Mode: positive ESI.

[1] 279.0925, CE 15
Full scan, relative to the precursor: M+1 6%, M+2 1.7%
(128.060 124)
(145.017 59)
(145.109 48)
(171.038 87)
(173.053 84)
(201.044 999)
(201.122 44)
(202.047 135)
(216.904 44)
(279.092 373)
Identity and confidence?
Likely Triphenylphosphine oxide, O=P(c1ccccc1)(c1ccccc1)c1ccccc1 (C18H15OP, [M+H]+). Class: Benzene and substituted derivatives. A better scan would help confirm this. Observed at 4.9 min.
Possible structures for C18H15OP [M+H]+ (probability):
  Triphenylphosphine oxide, O=P(c1ccccc1)(c1ccccc1)c1ccccc1 0.80
  none of these 0.20
Peak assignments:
  201.044 = C12H10OP+ loss of C6H6
  279.092 = precursor

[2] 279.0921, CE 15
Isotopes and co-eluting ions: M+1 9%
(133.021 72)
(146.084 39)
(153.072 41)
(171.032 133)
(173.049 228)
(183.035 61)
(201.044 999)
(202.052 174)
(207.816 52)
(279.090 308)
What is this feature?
[M+H]+ of C18H15OP; best candidate, uncertain: Triphenylphosphine oxide, O=P(c1ccccc1)(c1ccccc1)c1ccccc1. Class: Benzene and substituted derivatives. Observed at 4.9 min.
Possible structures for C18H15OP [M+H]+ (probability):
  Triphenylphosphine oxide, O=P(c1ccccc1)(c1ccccc1)c1ccccc1 0.70
  none of these 0.30
Peak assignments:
  201.044 = C12H10OP+ loss of C6H6
  279.090 = precursor

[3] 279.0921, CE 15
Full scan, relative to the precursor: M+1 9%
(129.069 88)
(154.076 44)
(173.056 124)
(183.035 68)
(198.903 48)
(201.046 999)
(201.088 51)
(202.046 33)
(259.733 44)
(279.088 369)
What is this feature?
[M+H]+ of C18H15OP; best candidate, uncertain: Triphenylphosphine oxide, O=P(c1ccccc1)(c1ccccc1)c1ccccc1. Class: Benzene and substituted derivatives. Observed at 4.9 min.
Possible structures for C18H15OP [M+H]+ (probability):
  Triphenylphosphine oxide, O=P(c1ccccc1)(c1ccccc1)c1ccccc1 0.68
  none of these 0.32
Peak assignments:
  201.046 = C12H10OP+ loss of C6H6

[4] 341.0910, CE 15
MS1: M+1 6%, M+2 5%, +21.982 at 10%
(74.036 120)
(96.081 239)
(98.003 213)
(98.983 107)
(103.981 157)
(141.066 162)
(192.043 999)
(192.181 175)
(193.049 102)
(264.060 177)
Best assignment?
Unknown. Observed at 5.0 min.

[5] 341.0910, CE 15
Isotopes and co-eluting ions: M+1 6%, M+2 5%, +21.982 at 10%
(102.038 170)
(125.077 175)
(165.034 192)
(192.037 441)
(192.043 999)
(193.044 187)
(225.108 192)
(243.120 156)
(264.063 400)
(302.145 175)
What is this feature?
Candidate ion formulas, none certain: C13H17N4O5S+ (74% of fragment height). Observed at 5.0 min.

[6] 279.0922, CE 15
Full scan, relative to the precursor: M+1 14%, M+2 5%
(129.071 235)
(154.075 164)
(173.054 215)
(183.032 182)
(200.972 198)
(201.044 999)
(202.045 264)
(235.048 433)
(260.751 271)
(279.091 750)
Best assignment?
[M+H]+ of C18H15OP; best candidate, uncertain: Triphenylphosphine oxide, O=P(c1ccccc1)(c1ccccc1)c1ccccc1. Much of the strong signal is not assigned to this ion. Observed at 5.0 min.

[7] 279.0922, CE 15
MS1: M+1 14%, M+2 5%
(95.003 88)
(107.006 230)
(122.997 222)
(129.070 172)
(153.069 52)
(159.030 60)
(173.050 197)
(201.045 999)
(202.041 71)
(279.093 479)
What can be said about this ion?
[M+H]+ of C18H15OP; best candidate, uncertain: Triphenylphosphine oxide, O=P(c1ccccc1)(c1ccccc1)c1ccccc1. Class: Benzene and substituted derivatives. Observed at 5.0 min.
Possible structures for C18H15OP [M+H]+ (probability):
  Triphenylphosphine oxide, O=P(c1ccccc1)(c1ccccc1)c1ccccc1 0.69
  none of these 0.31
Peak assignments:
  201.045 = C12H10OP+ loss of C6H6
  279.093 = precursor

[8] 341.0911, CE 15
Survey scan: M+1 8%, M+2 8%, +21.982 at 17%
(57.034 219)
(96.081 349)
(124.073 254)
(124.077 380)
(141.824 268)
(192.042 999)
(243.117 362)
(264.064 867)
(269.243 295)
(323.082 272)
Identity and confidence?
Mass differences fit H2O to 323.082. Candidate ion formulas, none certain: C13H17N4O5S+ (80% of fragment height). Observed at 5.0 min.

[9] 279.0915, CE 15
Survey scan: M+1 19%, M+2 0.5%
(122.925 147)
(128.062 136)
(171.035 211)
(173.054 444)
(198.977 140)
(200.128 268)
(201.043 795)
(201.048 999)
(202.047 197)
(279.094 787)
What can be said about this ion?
The ion is C18H16OP+. A better scan would help confirm this. Observed at 5.1 min.

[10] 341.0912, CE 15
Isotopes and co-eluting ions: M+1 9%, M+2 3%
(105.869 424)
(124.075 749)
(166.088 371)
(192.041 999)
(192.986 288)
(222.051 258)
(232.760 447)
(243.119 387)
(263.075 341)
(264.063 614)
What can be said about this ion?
Candidate ion formulas, none certain: C13H17N4O5S+ (71% of fragment height). Observed at 5.1 min.

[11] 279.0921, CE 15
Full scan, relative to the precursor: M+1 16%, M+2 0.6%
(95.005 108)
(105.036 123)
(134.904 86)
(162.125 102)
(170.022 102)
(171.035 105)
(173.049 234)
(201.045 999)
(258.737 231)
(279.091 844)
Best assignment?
Likely Triphenylphosphine oxide, O=P(c1ccccc1)(c1ccccc1)c1ccccc1 (C18H15OP, [M+H]+). Class: Benzene and substituted derivatives. Observed at 5.1 min.
Possible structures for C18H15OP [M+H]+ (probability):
  Triphenylphosphine oxide, O=P(c1ccccc1)(c1ccccc1)c1ccccc1 0.84
  2-diphenylphosphanylphenol, Oc1ccccc1P(c1ccccc1)c1ccccc1 0.04
  none of these 0.12
Peak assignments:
  201.045 = C12H10OP+ loss of C6H6
  279.091 = precursor

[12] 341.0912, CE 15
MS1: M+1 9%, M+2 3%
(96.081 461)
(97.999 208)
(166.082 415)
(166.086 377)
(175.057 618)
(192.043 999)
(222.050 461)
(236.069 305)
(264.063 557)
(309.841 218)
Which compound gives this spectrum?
Candidate ion formulas, none certain: C13H17N4O5S+ (85% of fragment height). Observed at 5.1 min.

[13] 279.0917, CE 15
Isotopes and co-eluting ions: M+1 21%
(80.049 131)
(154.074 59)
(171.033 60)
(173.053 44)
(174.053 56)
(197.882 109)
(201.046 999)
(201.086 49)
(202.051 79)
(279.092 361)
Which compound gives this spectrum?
Likely Triphenylphosphine oxide, O=P(c1ccccc1)(c1ccccc1)c1ccccc1 (C18H15OP, [M+H]+). Observed at 5.1 min.
Possible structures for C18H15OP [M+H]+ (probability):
  Triphenylphosphine oxide, O=P(c1ccccc1)(c1ccccc1)c1ccccc1 0.71
  none of these 0.29
Peak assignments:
  201.046 = C12H10OP+ loss of C6H6
  279.092 = precursor

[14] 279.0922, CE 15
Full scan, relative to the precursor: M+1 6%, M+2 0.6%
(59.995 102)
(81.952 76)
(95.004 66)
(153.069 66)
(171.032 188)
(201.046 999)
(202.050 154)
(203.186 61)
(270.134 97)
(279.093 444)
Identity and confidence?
Likely Triphenylphosphine oxide, O=P(c1ccccc1)(c1ccccc1)c1ccccc1 (C18H15OP, [M+H]+). Class: Benzene and substituted derivatives. Observed at 5.2 min.
Possible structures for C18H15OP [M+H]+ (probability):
  Triphenylphosphine oxide, O=P(c1ccccc1)(c1ccccc1)c1ccccc1 0.72
  none of these 0.28
Peak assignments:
  201.046 = C12H10OP+ loss of C6H6
  279.093 = precursor

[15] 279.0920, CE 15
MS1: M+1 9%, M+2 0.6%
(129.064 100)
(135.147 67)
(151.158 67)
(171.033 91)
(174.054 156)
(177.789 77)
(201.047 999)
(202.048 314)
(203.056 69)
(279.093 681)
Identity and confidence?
Likely Triphenylphosphine oxide, O=P(c1ccccc1)(c1ccccc1)c1ccccc1 (C18H15OP, [M+H]+). Class: Benzene and substituted derivatives. Observed at 5.3 min.
Possible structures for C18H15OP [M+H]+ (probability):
  Triphenylphosphine oxide, O=P(c1ccccc1)(c1ccccc1)c1ccccc1 0.89
  none of these 0.11
Peak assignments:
  201.047 = C12H10OP+ loss of C6H6
  279.093 = precursor

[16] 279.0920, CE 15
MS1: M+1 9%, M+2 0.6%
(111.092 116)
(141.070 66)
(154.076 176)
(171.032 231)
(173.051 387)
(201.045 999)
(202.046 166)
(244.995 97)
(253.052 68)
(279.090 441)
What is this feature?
[M+H]+ of C18H15OP; best candidate, uncertain: Triphenylphosphine oxide, O=P(c1ccccc1)(c1ccccc1)c1ccccc1. Class: Benzene and substituted derivatives. Observed at 5.3 min.
Possible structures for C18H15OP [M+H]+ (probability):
  Triphenylphosphine oxide, O=P(c1ccccc1)(c1ccccc1)c1ccccc1 0.70
  none of these 0.30
Peak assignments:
  201.045 = C12H10OP+ loss of C6H6
  279.090 = precursor

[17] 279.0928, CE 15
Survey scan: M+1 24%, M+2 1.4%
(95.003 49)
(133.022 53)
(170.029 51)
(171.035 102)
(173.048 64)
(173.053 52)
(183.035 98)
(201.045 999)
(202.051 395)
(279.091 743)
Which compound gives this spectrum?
[M+H]+ of C18H15OP; best candidate, uncertain: Triphenylphosphine oxide, O=P(c1ccccc1)(c1ccccc1)c1ccccc1. Class: Benzene and substituted derivatives. A better scan would help confirm this. Observed at 5.4 min.
Possible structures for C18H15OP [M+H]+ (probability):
  Triphenylphosphine oxide, O=P(c1ccccc1)(c1ccccc1)c1ccccc1 0.70
  none of these 0.30
Peak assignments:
  201.045 = C12H10OP+ loss of C6H6
  279.091 = precursor

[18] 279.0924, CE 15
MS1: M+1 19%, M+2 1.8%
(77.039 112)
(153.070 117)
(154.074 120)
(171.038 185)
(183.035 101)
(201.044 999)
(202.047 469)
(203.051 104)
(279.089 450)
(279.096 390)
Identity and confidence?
[M+H]+ of C18H15OP; best candidate, uncertain: Triphenylphosphine oxide, O=P(c1ccccc1)(c1ccccc1)c1ccccc1. Observed at 5.4 min.

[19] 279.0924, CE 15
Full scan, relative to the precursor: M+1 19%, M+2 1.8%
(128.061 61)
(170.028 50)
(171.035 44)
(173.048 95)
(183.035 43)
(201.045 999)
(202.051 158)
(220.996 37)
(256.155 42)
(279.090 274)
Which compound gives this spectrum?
Likely Triphenylphosphine oxide, O=P(c1ccccc1)(c1ccccc1)c1ccccc1 (C18H15OP, [M+H]+). Class: Benzene and substituted derivatives. Observed at 5.4 min.
Possible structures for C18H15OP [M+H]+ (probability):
  Triphenylphosphine oxide, O=P(c1ccccc1)(c1ccccc1)c1ccccc1 0.73
  none of these 0.27
Peak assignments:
  201.045 = C12H10OP+ loss of C6H6
  279.090 = precursor

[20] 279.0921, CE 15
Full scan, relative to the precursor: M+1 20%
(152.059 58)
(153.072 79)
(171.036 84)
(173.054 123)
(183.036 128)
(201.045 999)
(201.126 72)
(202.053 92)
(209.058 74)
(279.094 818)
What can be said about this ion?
Likely Triphenylphosphine oxide, O=P(c1ccccc1)(c1ccccc1)c1ccccc1 (C18H15OP, [M+H]+). Class: Benzene and substituted derivatives. A better scan would help confirm this. Observed at 5.5 min.
Possible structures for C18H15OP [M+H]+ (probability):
  Triphenylphosphine oxide, O=P(c1ccccc1)(c1ccccc1)c1ccccc1 0.88
  none of these 0.12
Peak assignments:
  201.045 = C12H10OP+ loss of C6H6
  279.094 = precursor

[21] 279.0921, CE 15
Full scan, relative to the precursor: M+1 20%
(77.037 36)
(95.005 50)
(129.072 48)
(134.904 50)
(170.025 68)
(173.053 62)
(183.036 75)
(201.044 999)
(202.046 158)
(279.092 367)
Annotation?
Likely Triphenylphosphine oxide, O=P(c1ccccc1)(c1ccccc1)c1ccccc1 (C18H15OP, [M+H]+). Class: Benzene and substituted derivatives. A better scan would help confirm this. Observed at 5.5 min.
Possible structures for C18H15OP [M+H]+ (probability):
  Triphenylphosphine oxide, O=P(c1ccccc1)(c1ccccc1)c1ccccc1 0.88
  none of these 0.12
Peak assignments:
  201.044 = C12H10OP+ loss of C6H6
  279.092 = precursor

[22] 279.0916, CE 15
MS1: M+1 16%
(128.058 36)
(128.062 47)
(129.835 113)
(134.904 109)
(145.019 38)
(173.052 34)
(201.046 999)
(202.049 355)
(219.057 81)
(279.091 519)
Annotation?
Likely Triphenylphosphine oxide, O=P(c1ccccc1)(c1ccccc1)c1ccccc1 (C18H15OP, [M+H]+). Class: Benzene and substituted derivatives. Observed at 5.5 min.
Possible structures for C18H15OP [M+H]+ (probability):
  Triphenylphosphine oxide, O=P(c1ccccc1)(c1ccccc1)c1ccccc1 0.72
  none of these 0.28
Peak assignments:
  201.046 = C12H10OP+ loss of C6H6
  279.091 = precursor

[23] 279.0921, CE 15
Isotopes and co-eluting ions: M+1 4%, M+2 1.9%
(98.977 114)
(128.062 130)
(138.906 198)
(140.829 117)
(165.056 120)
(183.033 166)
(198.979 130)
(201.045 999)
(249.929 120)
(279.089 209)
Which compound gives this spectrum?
Likely Triphenylphosphine oxide, O=P(c1ccccc1)(c1ccccc1)c1ccccc1 (C18H15OP, [M+H]+). Class: Benzene and substituted derivatives. Observed at 5.5 min.
Possible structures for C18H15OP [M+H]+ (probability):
  Triphenylphosphine oxide, O=P(c1ccccc1)(c1ccccc1)c1ccccc1 0.87
  none of these 0.13
Peak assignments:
  201.045 = C12H10OP+ loss of C6H6
  279.089 = precursor

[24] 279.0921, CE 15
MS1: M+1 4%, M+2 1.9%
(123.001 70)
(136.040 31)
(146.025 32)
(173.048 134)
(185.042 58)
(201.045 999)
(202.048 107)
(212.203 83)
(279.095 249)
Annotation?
Likely Triphenylphosphine oxide, O=P(c1ccccc1)(c1ccccc1)c1ccccc1 (C18H15OP, [M+H]+). Class: Benzene and substituted derivatives. Observed at 5.5 min.
Possible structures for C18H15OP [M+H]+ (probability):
  Triphenylphosphine oxide, O=P(c1ccccc1)(c1ccccc1)c1ccccc1 0.72
  none of these 0.28
Peak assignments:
  123.001 = C6H4OP+
  201.045 = C12H10OP+ loss of C6H6
  279.095 = precursor

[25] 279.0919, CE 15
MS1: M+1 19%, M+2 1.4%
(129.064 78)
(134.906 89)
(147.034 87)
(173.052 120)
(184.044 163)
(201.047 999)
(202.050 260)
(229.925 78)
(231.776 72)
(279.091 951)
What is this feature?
[M+H]+ of C18H15OP; best candidate, uncertain: Triphenylphosphine oxide, O=P(c1ccccc1)(c1ccccc1)c1ccccc1. Observed at 5.6 min.
Possible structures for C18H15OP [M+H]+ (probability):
  Triphenylphosphine oxide, O=P(c1ccccc1)(c1ccccc1)c1ccccc1 0.61
  none of these 0.39
Peak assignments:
  201.047 = C12H10OP+ loss of C6H6
  279.091 = precursor

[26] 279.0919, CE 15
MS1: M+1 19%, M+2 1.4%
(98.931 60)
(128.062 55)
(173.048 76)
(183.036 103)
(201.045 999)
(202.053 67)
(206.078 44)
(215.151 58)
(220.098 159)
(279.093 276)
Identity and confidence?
Likely Triphenylphosphine oxide, O=P(c1ccccc1)(c1ccccc1)c1ccccc1 (C18H15OP, [M+H]+). Observed at 5.6 min.
Possible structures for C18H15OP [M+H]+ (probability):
  Triphenylphosphine oxide, O=P(c1ccccc1)(c1ccccc1)c1ccccc1 0.84
  2-diphenylphosphanylphenol, Oc1ccccc1P(c1ccccc1)c1ccccc1 0.03
  none of these 0.13
Peak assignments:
  201.045 = C12H10OP+ loss of C6H6
  279.093 = precursor

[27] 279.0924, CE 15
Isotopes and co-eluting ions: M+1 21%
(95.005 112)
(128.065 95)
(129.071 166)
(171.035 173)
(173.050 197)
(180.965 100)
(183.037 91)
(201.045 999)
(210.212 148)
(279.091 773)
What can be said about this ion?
[M+H]+ of C18H15OP; best candidate, uncertain: Triphenylphosphine oxide, O=P(c1ccccc1)(c1ccccc1)c1ccccc1. Class: Benzene and substituted derivatives. Observed at 5.6 min.
Possible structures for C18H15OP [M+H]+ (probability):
  Triphenylphosphine oxide, O=P(c1ccccc1)(c1ccccc1)c1ccccc1 0.67
  none of these 0.33
Peak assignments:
  201.045 = C12H10OP+ loss of C6H6
  279.091 = precursor

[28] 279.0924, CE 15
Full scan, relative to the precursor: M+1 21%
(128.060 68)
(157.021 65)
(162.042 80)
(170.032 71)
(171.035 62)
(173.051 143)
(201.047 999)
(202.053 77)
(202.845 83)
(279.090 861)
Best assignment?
Likely Triphenylphosphine oxide, O=P(c1ccccc1)(c1ccccc1)c1ccccc1 (C18H15OP, [M+H]+). Class: Benzene and substituted derivatives. Observed at 5.6 min.
Possible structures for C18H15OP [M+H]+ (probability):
  Triphenylphosphine oxide, O=P(c1ccccc1)(c1ccccc1)c1ccccc1 0.89
  none of these 0.11
Peak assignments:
  201.047 = C12H10OP+ loss of C6H6
  279.090 = precursor

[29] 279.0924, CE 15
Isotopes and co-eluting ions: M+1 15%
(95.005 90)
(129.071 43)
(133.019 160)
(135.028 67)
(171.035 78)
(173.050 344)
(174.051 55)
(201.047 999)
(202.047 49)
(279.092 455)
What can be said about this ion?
[M+H]+ of C18H15OP; best candidate, uncertain: Triphenylphosphine oxide, O=P(c1ccccc1)(c1ccccc1)c1ccccc1. Class: Benzene and substituted derivatives. Observed at 5.6 min.
Possible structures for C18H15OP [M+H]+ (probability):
  Triphenylphosphine oxide, O=P(c1ccccc1)(c1ccccc1)c1ccccc1 0.70
  5-phenyl-8,9-dihydrobenzo[b]phosphindole 5-oxide, O=P1(c2ccccc2)C2=C(CCC=C2)c2ccccc21 0.03
  none of these 0.27
Peak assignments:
  201.047 = C12H10OP+ loss of C6H6
  279.092 = precursor

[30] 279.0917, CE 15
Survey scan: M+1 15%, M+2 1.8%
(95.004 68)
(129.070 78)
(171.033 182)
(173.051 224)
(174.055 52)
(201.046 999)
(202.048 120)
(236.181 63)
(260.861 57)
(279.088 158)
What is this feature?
[M+H]+ of C18H15OP; best candidate, uncertain: Triphenylphosphine oxide, O=P(c1ccccc1)(c1ccccc1)c1ccccc1. Class: Benzene and substituted derivatives. Observed at 5.6 min.
Possible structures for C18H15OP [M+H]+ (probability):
  Triphenylphosphine oxide, O=P(c1ccccc1)(c1ccccc1)c1ccccc1 0.69
  none of these 0.31
Peak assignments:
  201.046 = C12H10OP+ loss of C6H6

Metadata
Instrument: Waters SYNAPT G2-S
